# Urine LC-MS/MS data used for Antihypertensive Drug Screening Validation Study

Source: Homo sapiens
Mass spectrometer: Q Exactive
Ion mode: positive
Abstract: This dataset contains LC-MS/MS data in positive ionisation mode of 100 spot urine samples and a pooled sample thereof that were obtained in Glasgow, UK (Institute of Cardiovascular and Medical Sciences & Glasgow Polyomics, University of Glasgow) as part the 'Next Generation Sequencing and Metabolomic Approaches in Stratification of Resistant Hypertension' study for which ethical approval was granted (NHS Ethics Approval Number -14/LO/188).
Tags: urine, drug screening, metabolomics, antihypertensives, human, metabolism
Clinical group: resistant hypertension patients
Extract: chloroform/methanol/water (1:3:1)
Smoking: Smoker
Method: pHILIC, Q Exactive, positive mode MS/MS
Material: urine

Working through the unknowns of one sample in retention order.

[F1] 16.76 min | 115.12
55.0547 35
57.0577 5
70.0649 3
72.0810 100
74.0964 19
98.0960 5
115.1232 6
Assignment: Unknown.

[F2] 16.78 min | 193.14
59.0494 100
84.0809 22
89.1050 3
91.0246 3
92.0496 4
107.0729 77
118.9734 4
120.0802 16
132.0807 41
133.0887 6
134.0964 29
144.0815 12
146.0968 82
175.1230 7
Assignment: No confident match or formula.

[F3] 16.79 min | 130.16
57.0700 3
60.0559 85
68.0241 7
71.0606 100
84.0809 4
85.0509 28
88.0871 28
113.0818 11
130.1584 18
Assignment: Unknown.
